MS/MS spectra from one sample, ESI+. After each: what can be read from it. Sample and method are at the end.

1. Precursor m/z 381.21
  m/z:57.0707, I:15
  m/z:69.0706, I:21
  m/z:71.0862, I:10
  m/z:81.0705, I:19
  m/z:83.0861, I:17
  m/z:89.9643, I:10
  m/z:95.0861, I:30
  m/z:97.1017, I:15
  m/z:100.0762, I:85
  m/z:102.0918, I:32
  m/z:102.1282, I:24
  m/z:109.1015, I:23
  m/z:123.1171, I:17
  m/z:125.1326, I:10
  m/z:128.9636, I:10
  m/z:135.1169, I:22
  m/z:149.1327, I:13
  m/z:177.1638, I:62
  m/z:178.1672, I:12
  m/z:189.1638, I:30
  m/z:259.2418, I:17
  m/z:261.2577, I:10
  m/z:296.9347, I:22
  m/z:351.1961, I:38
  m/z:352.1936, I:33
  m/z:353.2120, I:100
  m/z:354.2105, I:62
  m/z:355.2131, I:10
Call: Small ions: 149.1327 C11H17+, 135.1169 C10H15+, 125.1326 C9H17+, 123.1171 C9H15+, 109.1015 C8H13+, 102.1282 C6H16N+, 102.0918 C5H12NO+, 100.0762 C5H10NO+, 97.1017 C7H13+, 95.0861 C7H11+, 83.0861 C6H11+, 81.0705 C6H9+, 71.0862 C5H11+, 69.0706 C5H9+. No confident formula. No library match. Elutes at 34.7 min.

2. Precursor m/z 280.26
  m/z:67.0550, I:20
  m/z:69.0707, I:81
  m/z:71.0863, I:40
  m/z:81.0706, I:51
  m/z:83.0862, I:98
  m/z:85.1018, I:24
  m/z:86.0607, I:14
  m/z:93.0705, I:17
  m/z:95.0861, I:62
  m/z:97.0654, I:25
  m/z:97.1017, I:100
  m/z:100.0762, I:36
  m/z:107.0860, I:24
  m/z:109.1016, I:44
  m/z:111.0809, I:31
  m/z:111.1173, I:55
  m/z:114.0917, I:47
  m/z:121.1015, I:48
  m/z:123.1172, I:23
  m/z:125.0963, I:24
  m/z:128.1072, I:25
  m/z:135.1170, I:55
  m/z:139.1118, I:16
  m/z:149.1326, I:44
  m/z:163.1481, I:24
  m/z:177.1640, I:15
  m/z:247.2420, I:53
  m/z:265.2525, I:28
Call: Small ions: 85.1018 C6H13+, 71.0863 C5H11+, 69.0707 C5H9+, 67.0550 C5H7+. No confident formula. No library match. Elutes at 34.6 min.

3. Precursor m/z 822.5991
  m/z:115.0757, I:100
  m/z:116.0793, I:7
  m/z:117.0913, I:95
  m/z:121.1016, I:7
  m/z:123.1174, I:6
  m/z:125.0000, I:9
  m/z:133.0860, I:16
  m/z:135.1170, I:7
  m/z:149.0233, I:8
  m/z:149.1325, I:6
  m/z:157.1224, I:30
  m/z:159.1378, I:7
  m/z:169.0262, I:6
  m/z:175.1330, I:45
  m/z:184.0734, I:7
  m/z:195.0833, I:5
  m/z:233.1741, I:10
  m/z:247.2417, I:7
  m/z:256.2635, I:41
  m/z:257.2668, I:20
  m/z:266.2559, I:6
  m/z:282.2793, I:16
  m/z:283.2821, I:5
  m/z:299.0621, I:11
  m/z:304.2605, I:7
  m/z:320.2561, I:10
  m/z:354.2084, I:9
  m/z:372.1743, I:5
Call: Small ions: 135.1170 C10H15+, 123.1174 C9H15+, 121.1016 C9H13+, 117.0913 C6H13O2+, 115.0757 C6H11O2+. No confident formula. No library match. Elutes at 34.6 min.

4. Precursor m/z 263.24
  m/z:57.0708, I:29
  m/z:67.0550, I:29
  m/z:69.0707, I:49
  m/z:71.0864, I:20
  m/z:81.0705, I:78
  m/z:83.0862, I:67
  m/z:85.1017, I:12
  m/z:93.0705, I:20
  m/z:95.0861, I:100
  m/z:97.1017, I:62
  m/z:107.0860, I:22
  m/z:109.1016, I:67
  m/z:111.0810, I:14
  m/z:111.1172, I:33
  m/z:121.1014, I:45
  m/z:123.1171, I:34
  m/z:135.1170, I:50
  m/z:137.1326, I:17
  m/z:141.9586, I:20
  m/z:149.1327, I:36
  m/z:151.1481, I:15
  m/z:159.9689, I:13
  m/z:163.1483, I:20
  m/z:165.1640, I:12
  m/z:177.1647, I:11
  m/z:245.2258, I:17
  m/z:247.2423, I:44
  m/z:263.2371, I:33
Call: No confident formula. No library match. Elutes at 34.6 min.

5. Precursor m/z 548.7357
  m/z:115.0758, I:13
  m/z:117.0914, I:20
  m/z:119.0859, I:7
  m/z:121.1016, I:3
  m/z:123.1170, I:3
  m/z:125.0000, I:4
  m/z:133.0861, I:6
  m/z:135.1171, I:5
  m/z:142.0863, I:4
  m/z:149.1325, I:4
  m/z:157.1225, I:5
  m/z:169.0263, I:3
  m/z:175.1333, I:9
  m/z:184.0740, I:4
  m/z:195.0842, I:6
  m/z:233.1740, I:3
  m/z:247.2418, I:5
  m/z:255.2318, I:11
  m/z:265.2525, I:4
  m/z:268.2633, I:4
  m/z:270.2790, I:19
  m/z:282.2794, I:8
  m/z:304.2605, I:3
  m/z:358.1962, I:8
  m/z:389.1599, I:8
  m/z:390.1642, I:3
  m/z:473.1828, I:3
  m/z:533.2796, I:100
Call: Small ions: 119.0859 C9H11+, 117.0914 C6H13O2+, 115.0758 C6H11O2+. No confident formula. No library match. Elutes at 34.6 min.

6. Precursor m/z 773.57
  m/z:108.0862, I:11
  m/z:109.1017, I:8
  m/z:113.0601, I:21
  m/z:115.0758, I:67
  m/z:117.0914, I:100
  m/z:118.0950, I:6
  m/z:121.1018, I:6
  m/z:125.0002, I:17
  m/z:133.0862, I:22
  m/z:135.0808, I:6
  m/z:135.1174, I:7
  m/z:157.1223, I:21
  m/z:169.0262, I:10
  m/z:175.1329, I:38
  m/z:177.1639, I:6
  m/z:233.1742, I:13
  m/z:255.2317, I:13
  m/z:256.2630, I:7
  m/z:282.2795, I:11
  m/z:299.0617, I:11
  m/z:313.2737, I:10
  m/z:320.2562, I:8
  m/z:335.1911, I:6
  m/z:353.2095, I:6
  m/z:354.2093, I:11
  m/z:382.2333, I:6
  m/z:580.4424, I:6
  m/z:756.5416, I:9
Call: Small ions: 135.1174 C10H15+, 135.0808 C9H11O+, 121.1018 C9H13+, 117.0914 C6H13O2+, 115.0758 C6H11O2+, 113.0601 C6H9O2+, 109.1017 C8H13+. No confident formula. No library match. Elutes at 34.6 min.

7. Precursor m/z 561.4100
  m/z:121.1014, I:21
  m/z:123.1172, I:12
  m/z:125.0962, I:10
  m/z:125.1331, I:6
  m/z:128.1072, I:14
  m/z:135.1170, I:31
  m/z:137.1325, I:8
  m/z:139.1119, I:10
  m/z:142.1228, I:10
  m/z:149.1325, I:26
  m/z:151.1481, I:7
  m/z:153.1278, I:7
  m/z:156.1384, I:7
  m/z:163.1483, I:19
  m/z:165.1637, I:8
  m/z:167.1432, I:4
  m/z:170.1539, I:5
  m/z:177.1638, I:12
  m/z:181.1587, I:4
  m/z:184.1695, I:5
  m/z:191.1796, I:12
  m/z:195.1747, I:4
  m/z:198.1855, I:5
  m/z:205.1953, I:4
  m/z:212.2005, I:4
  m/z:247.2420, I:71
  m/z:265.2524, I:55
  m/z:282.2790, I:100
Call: Small ions: 163.1483 C12H19+, 153.1278 C10H17O+, 149.1325 C11H17+, 139.1119 C9H15O+, 137.1325 C10H17+, 135.1170 C10H15+, 128.1072 C7H14NO+, 125.1331 C9H17+, 125.0962 C8H13O+, 123.1172 C9H15+, 121.1014 C9H13+. No confident formula. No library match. Elutes at 34.6 min.

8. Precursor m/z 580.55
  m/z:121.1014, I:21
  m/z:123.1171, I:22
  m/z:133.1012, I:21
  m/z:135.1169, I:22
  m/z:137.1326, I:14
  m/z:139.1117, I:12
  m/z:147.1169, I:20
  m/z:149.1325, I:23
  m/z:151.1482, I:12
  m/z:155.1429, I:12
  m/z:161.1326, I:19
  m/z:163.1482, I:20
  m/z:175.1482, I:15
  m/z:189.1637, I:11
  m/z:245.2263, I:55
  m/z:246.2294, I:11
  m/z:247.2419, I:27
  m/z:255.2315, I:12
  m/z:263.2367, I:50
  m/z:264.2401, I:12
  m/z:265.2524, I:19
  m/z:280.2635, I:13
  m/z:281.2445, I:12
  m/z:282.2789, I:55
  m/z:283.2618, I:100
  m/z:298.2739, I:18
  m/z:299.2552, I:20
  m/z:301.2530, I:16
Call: Small ions: 161.1326 C12H17+, 151.1482 C11H19+, 137.1326 C10H17+, 135.1169 C10H15+, 123.1171 C9H15+, 121.1014 C9H13+. No confident formula. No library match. Elutes at 34.7 min.

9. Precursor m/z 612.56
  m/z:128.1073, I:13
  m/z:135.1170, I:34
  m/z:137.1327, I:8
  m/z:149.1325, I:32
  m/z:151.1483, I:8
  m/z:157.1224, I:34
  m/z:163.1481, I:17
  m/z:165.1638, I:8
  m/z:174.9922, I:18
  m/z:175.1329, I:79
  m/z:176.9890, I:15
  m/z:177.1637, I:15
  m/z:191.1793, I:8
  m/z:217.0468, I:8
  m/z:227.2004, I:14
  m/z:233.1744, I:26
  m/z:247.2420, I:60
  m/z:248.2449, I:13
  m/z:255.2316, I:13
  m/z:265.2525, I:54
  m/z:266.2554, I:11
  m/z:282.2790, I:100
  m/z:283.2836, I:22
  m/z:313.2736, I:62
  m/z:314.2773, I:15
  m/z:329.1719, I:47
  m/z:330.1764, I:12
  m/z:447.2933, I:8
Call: Small ions: 151.1483 C11H19+, 149.1325 C11H17+, 137.1327 C10H17+, 135.1170 C10H15+, 128.1073 C7H14NO+. No confident formula. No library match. Elutes at 34.6 min.

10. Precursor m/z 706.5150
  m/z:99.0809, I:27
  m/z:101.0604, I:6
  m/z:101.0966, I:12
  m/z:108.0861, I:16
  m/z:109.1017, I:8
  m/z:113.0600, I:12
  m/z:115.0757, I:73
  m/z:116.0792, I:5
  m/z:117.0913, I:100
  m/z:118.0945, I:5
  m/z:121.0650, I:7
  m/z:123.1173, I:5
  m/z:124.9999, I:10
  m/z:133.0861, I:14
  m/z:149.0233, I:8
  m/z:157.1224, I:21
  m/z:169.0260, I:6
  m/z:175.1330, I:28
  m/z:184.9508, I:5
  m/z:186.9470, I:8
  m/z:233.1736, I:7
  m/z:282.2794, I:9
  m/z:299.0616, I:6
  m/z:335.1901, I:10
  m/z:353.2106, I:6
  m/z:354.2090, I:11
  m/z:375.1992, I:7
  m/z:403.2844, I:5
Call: Small ions: 123.1173 C9H15+, 121.0650 C8H9O+, 117.0913 C6H13O2+, 115.0757 C6H11O2+, 113.0600 C6H9O2+, 109.1017 C8H13+, 101.0966 C6H13O+, 101.0604 C5H9O2+, 99.0809 C6H11O+. No confident formula. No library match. Elutes at 34.7 min.

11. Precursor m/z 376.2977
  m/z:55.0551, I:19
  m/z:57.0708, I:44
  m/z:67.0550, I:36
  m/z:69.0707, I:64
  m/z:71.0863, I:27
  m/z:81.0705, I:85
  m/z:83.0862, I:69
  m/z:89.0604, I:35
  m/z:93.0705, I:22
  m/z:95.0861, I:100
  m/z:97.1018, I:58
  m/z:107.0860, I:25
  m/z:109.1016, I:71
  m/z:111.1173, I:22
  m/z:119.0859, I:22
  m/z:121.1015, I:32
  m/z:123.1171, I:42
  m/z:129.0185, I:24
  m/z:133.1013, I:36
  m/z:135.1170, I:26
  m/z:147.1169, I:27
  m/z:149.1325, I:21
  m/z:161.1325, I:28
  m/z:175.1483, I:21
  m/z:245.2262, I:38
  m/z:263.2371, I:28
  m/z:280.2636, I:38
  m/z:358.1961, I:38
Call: Small ions: 147.1169 C11H15+, 135.1170 C10H15+, 123.1171 C9H15+, 121.1015 C9H13+, 119.0859 C9H11+, 111.1173 C8H15+, 109.1016 C8H13+, 107.0860 C8H11+, 97.1018 C7H13+, 95.0861 C7H11+, 93.0705 C7H9+, 89.0604 C4H9O2+, 83.0862 C6H11+, 81.0705 C6H9+, 71.0863 C5H11+, 69.0707 C5H9+, 67.0550 C5H7+. No confident formula. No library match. Elutes at 34.7 min.

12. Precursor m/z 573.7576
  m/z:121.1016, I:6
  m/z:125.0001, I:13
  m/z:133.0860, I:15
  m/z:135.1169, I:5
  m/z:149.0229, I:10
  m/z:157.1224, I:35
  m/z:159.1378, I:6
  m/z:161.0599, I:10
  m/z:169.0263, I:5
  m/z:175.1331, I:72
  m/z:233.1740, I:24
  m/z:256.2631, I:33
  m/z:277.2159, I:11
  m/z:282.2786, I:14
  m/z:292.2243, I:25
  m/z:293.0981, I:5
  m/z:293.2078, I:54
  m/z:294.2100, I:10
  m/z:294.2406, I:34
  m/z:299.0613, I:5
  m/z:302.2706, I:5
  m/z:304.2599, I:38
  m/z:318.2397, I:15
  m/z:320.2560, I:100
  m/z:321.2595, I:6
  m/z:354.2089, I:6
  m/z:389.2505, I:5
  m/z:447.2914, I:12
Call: Small ions: 135.1169 C10H15+, 121.1016 C9H13+. No confident formula. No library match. Elutes at 34.7 min.

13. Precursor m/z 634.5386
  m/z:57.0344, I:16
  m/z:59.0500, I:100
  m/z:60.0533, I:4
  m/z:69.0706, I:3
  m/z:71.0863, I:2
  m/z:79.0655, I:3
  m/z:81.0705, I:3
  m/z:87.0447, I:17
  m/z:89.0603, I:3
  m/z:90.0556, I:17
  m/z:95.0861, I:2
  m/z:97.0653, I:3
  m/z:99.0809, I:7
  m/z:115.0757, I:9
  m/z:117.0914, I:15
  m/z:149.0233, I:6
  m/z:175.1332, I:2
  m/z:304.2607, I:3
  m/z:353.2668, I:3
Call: Small ions: 117.0914 C6H13O2+, 115.0757 C6H11O2+, 99.0809 C6H11O+, 90.0556 C3H8NO2+, 87.0447 C4H7O2+, 59.0500 C3H7O+. No confident formula. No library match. Elutes at 34.6 min.

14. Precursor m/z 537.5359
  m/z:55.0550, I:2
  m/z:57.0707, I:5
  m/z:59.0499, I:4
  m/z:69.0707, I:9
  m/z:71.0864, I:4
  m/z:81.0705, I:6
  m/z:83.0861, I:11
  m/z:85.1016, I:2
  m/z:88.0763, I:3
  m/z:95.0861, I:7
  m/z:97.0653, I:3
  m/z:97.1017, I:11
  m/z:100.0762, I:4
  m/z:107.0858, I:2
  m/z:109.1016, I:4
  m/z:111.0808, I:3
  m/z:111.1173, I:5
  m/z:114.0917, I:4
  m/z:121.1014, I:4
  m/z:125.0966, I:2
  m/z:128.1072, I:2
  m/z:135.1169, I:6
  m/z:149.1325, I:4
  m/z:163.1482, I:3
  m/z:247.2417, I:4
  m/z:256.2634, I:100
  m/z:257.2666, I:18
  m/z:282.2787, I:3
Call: Small ions: 135.1169 C10H15+, 97.1017 C7H13+, 95.0861 C7H11+, 83.0861 C6H11+, 81.0705 C6H9+, 69.0707 C5H9+, 57.0707 C4H9+. No confident formula. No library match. Elutes at 34.6 min.

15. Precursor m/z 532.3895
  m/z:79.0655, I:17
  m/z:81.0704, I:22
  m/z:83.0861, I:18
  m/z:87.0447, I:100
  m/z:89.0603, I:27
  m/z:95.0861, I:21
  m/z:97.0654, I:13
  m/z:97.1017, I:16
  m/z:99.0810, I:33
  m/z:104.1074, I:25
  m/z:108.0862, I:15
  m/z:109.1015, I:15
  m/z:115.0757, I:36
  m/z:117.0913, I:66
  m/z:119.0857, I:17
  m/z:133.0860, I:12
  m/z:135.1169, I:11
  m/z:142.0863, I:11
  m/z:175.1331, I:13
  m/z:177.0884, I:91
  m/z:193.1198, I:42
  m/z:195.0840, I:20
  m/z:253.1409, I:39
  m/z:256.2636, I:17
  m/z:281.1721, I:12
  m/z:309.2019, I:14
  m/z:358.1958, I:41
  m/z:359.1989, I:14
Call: Small ions: 135.1169 C10H15+, 119.0857 C9H11+, 117.0913 C6H13O2+, 115.0757 C6H11O2+, 109.1015 C8H13+, 104.1074 C5H14NO+, 99.0810 C6H11O+, 97.1017 C7H13+, 97.0654 C6H9O+, 95.0861 C7H11+, 89.0603 C4H9O2+, 87.0447 C4H7O2+, 83.0861 C6H11+, 81.0704 C6H9+. No confident formula. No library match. Elutes at 34.6 min.

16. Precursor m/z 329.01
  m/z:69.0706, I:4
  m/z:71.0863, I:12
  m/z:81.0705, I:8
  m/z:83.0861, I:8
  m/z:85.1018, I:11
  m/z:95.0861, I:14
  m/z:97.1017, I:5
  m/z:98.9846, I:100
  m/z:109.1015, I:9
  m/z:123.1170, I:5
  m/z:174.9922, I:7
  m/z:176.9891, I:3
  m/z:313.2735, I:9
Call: Small ions: 123.1170 C9H15+, 109.1015 C8H13+, 95.0861 C7H11+, 85.1018 C6H13+, 83.0861 C6H11+, 81.0705 C6H9+, 71.0863 C5H11+. No confident formula. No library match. Elutes at 34.6 min.

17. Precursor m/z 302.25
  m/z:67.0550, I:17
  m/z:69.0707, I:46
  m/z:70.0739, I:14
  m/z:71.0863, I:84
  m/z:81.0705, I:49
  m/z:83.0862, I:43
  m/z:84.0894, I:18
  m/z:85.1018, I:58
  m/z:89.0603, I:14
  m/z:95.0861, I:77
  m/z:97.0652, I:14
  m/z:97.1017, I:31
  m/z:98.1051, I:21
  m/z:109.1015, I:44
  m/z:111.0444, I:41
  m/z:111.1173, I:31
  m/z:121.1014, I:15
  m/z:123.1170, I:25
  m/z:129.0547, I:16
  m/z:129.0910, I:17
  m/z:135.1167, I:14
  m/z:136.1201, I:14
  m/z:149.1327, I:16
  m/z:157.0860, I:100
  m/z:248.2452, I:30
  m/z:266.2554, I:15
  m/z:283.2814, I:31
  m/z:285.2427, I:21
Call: Small ions: 149.1327 C11H17+, 123.1170 C9H15+, 121.1014 C9H13+, 111.1173 C8H15+, 109.1015 C8H13+, 97.1017 C7H13+, 97.0652 C6H9O+, 95.0861 C7H11+, 89.0603 C4H9O2+, 85.1018 C6H13+, 83.0862 C6H11+, 81.0705 C6H9+, 71.0863 C5H11+, 69.0707 C5H9+, 67.0550 C5H7+. No confident formula. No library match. Elutes at 34.5 min.

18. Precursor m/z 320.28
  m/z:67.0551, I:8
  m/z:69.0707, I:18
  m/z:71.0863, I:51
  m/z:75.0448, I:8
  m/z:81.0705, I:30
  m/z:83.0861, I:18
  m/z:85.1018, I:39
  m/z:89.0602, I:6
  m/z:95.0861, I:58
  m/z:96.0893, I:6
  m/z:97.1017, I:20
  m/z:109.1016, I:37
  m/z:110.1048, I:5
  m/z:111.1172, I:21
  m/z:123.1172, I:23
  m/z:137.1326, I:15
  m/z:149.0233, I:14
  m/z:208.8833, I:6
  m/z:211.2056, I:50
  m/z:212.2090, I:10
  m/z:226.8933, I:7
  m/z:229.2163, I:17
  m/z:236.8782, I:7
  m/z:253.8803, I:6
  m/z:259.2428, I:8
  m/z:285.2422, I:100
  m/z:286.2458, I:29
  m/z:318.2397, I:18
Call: Small ions: 111.1172 C8H15+, 109.1016 C8H13+, 97.1017 C7H13+, 95.0861 C7H11+, 89.0602 C4H9O2+, 85.1018 C6H13+, 83.0861 C6H11+, 81.0705 C6H9+, 75.0448 C3H7O2+, 71.0863 C5H11+, 69.0707 C5H9+, 67.0551 C5H7+. No confident formula. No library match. Elutes at 34.6 min.

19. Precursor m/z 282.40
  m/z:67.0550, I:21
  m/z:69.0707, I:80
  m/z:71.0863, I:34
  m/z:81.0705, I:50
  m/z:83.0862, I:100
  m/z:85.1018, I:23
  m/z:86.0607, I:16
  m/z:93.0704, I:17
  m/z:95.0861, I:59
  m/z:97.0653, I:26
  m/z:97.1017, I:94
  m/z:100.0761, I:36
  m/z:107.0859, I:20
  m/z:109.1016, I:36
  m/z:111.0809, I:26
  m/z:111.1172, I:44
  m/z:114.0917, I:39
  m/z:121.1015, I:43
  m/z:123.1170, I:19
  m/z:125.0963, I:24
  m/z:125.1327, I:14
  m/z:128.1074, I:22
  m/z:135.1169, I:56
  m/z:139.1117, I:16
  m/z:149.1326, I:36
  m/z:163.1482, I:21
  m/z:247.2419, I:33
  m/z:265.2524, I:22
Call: Small ions: 81.0705 C6H9+, 71.0863 C5H11+, 69.0707 C5H9+, 67.0550 C5H7+. No confident formula. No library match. Elutes at 34.6 min.

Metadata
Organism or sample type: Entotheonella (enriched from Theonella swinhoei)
Mass spectrometer: Q Exactive
Study: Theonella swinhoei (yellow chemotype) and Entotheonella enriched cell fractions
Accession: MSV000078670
